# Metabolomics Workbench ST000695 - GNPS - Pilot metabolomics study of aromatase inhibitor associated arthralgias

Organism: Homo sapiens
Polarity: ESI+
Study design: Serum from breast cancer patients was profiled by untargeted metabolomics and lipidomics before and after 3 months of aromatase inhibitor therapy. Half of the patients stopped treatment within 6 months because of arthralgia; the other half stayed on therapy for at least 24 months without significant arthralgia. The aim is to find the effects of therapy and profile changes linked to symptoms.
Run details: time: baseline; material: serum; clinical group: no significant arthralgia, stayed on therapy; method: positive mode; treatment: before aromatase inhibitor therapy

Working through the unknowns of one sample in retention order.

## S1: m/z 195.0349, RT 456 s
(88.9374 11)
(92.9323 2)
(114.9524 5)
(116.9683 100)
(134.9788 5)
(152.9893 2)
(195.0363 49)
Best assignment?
Likely inorganic or metal-containing ion.

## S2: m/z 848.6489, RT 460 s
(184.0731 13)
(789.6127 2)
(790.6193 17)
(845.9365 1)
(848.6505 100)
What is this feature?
Tentatively the lipid PC O-42:6 (C50H90NO7P, [M+H]+). A better scan would help confirm this.
Peak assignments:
- 184.0731 C5H15NO4P+
- 789.6127 C48H86O6P+ (C2H5NO lost)
- 848.6505 C50H91NO7P+ (precursor)

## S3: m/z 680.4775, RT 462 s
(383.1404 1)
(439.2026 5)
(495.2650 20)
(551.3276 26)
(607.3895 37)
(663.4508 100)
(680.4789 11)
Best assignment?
Likely Tris(2,4-di-tert-butylphenyl)phosphate, CC(C)(C)c1ccc(OP(=O)(Oc2ccc(C(C)(C)C)cc2C(C)(C)C)Oc2ccc(C(C)(C)C)cc2C(C)(C)C)c(C(C)(C)C)c1 or a close isomer (C42H63O4P, [M+NH4]+).
Peak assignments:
- 439.2026 C26H32O4P+
- 495.2650 C30H40O4P+ (C12H27N lost)
- 551.3276 C34H48O4P+ (C8H19N lost)
- 607.3895 C38H56O4P+ (C4H11N lost)
- 663.4508 C42H64O4P+ (NH3 lost)
- 680.4789 C42H67NO4P+ (precursor)
Ranked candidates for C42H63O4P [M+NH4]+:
- Tris(2,4-di-tert-butylphenyl)phosphate, CC(C)(C)c1ccc(OP(=O)(Oc2ccc(C(C)(C)C)cc2C(C)(C)C)Oc2ccc(C(C)(C)C)cc2C(C)(C)C)c(C(C)(C)C)c1 (0.36)
- tris(3,5-ditert-butylphenyl) phosphate, CC(C)(C)c1cc(OP(=O)(Oc2cc(C(C)(C)C)cc(C(C)(C)C)c2)Oc2cc(C(C)(C)C)cc(C(C)(C)C)c2)cc(C(C)(C)C)c1 (0.04)
- something else (0.60)

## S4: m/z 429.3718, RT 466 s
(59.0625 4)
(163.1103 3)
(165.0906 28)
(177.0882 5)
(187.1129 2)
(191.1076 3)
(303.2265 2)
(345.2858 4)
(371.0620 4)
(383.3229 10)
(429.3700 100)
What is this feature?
Composition C29H49O2+; not identified further. A better scan would help confirm this.
Peak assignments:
- 163.1103 C11H15O+
- 165.0906 C10H13O2+
- 187.1129 C13H15O+
- 191.1076 C12H15O2+
- 429.3700 C29H49O2+ (precursor)

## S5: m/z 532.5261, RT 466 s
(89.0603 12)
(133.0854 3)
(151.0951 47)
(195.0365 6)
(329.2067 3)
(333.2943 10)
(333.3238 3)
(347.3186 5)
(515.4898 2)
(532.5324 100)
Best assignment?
Ion C32H70NO4+, likely [M+NH4]+ of C32H66O4; structure open.
Peak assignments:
- 151.0951 C6H15O4+
- 347.3186 C20H43O4+ (C12H27N lost)
- 532.5324 C32H70NO4+ (precursor)
Ranked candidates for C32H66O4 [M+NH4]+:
- 2-[2-(2-hexacosoxyethoxy)ethoxy]ethanol, CCCCCCCCCCCCCCCCCCCCCCCCCCOCCOCCOCCO (0.37)
- 1-[2-[2-(2-tridecoxyethoxy)ethoxy]ethoxy]tridecane, CCCCCCCCCCCCCOCCOCCOCCOCCCCCCCCCCCCC (0.12)
- something else (0.51)

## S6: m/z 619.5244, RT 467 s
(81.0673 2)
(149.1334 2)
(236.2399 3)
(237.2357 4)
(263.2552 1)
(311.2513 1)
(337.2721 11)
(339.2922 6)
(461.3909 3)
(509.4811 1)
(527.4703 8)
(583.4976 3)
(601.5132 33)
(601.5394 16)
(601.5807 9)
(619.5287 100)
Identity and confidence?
Composition C39H71O5+; not identified further. A better scan would help confirm this.

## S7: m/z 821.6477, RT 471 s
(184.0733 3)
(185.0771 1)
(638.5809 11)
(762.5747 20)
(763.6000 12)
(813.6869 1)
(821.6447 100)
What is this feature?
Likely the lipid SM 41:2;O2 (C46H91N2O6P, [M+Na]+).
Peak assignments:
- 762.5747 C43H82NNaO6P+ (C3H9N lost)
- 763.6000 C44H85NaO6P+ (C2H6N2 lost)
- 821.6447 C46H91N2NaO6P+ (precursor)

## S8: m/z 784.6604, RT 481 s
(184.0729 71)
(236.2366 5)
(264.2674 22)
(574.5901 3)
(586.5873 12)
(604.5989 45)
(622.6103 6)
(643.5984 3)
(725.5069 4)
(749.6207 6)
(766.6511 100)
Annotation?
Losses from the precursor: H2O to 766.6511, C6H12O6 to 604.5989.
